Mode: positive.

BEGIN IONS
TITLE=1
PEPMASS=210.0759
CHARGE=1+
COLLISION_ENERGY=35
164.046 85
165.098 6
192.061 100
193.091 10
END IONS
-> Ion formula probably C10H12NO4+. This scan alone may not settle the call. Much of the strong signal is not assigned to this ion. Retention time: 14.4 min.

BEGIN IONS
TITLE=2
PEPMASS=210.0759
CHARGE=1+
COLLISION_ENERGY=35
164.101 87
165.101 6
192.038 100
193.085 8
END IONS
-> Ion formula probably C10H12NO4+. This scan alone may not settle the call. Much of the strong signal is not assigned to this ion. Retention time: 14.5 min.

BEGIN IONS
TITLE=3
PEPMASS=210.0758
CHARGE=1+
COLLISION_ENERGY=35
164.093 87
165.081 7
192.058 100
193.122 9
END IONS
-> Ion formula probably C10H12NO4+. This scan alone may not settle the call. Much of the strong signal is not assigned to this ion. Retention time: 14.4 min.

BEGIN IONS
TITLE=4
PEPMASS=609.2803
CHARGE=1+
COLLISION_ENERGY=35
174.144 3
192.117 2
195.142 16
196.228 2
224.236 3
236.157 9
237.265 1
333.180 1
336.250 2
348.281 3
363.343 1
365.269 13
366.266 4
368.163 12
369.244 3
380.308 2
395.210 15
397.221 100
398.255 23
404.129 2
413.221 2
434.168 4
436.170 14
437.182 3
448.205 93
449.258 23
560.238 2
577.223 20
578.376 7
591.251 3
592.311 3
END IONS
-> [M+H]+ of C33H40N2O9; best candidate, uncertain: Reserpine, COC(=O)C1C2CC3c4[nH]c5cc(OC)ccc5c4CCN3CC2CC(OC(=O)c2cc(OC)c(OC)c(OC)c2)C1OC. This scan alone may not settle the call. Estimated probability 0.52. Retention time: 14.5 min.
Possible structures for C33H40N2O9 [M+H]+ (probability): Reserpine, COC(=O)C1C2CC3c4[nH]c5cc(OC)ccc5c4CCN3CC2CC(OC(=O)c2cc(OC)c(OC)c(OC)c2)C1OC (52%); Methoserpidine, COC(=O)C1C2CC3c4[nH]c5ccc(OC)cc5c4CCN3CC2CC(OC(=O)c2cc(OC)c(OC)c(OC)c2)C1OC (14%); something else (34%)
Peaks: 368.163 = C25H22NO2+; 449.258 = C31H33N2O+ (C2H8O8 lost)

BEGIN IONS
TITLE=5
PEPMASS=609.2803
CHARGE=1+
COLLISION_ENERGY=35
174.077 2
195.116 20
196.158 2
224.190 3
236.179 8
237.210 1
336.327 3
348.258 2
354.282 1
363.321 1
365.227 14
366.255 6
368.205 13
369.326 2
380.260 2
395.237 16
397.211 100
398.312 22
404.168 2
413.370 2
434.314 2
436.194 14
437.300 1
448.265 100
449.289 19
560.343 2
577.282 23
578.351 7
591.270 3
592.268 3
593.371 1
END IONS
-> [M+H]+ of C33H40N2O9; best candidate, uncertain: Reserpine, COC(=O)C1C2CC3c4[nH]c5cc(OC)ccc5c4CCN3CC2CC(OC(=O)c2cc(OC)c(OC)c(OC)c2)C1OC. Estimated probability 0.56. Retention time: 14.4 min.
Possible structures for C33H40N2O9 [M+H]+ (probability): Reserpine, COC(=O)C1C2CC3c4[nH]c5cc(OC)ccc5c4CCN3CC2CC(OC(=O)c2cc(OC)c(OC)c(OC)c2)C1OC (56%); Methoserpidine, COC(=O)C1C2CC3c4[nH]c5ccc(OC)cc5c4CCN3CC2CC(OC(=O)c2cc(OC)c(OC)c(OC)c2)C1OC (6%); something else (38%)
Peaks: 195.116 = C15H15+; 368.205 = C19H30NO6+; 397.211 = C23H29N2O4+; 436.194 = C22H30NO8+ (C11H11NO lost); 448.265 = C32H34NO+ (CH7NO8 lost)

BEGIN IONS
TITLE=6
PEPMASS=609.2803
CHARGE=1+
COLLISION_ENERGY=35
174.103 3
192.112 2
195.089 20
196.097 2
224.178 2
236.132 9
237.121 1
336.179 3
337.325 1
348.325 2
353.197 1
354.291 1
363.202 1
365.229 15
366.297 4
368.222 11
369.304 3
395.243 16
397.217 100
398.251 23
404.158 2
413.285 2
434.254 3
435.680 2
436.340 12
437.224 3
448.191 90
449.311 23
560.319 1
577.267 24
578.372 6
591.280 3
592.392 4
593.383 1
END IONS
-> [M+H]+ of C33H40N2O9; best candidate, uncertain: Reserpine, COC(=O)C1C2CC3c4[nH]c5cc(OC)ccc5c4CCN3CC2CC(OC(=O)c2cc(OC)c(OC)c(OC)c2)C1OC. Estimated probability 0.56. Retention time: 14.5 min.
Possible structures for C33H40N2O9 [M+H]+ (probability): Reserpine, COC(=O)C1C2CC3c4[nH]c5cc(OC)ccc5c4CCN3CC2CC(OC(=O)c2cc(OC)c(OC)c(OC)c2)C1OC (56%); Methoserpidine, COC(=O)C1C2CC3c4[nH]c5ccc(OC)cc5c4CCN3CC2CC(OC(=O)c2cc(OC)c(OC)c(OC)c2)C1OC (19%); something else (25%)
Peaks: 368.222 = C23H30NO3+; 395.243 = C22H35O6+; 448.191 = C30H26NO3+ (C3H15NO6 lost)

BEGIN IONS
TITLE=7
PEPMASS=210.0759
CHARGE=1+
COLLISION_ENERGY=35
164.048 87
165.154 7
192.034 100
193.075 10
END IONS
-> Ion formula probably C10H12NO4+. This scan alone may not settle the call. Much of the strong signal is not assigned to this ion. Retention time: 14.5 min.

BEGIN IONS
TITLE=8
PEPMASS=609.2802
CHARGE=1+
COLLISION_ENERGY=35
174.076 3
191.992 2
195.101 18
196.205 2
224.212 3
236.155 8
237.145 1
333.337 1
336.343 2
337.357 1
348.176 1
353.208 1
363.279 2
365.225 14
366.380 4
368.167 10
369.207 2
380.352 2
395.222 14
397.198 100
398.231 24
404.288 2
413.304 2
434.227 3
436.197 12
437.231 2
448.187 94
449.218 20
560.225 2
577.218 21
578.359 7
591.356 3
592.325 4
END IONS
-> [M+H]+ of C33H40N2O9; best candidate, uncertain: Reserpine, COC(=O)C1C2CC3c4[nH]c5cc(OC)ccc5c4CCN3CC2CC(OC(=O)c2cc(OC)c(OC)c(OC)c2)C1OC. This scan alone may not settle the call. Estimated probability 0.52. Retention time: 14.4 min.
Possible structures for C33H40N2O9 [M+H]+ (probability): Reserpine, COC(=O)C1C2CC3c4[nH]c5cc(OC)ccc5c4CCN3CC2CC(OC(=O)c2cc(OC)c(OC)c(OC)c2)C1OC (52%); Methoserpidine, COC(=O)C1C2CC3c4[nH]c5ccc(OC)cc5c4CCN3CC2CC(OC(=O)c2cc(OC)c(OC)c(OC)c2)C1OC (16%); COc1ccc2c3c([nH]c2c1)C1CC2C(CC(OC(=O)c4cc(OC)c(OC)c(OC)c4)C(OC)C2OC(C)=O)CN1CC3 (3%); something else (29%)
Peaks: 195.101 = C11H15O3+; 395.222 = C25H31O4+; 398.231 = C24H32NO4+; 436.197 = C22H30NO8+ (C11H11NO lost)

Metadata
Source given for the study: Cucurbita maxima
Acquired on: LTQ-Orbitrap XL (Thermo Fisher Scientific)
Sample metadata: isolate: KDRI2022_SE67_CM0001; organism: Cucurbita maxima; tissue: fruit; treatment: boiled
Dataset: LC-MS analysis of boiled squash
Accession: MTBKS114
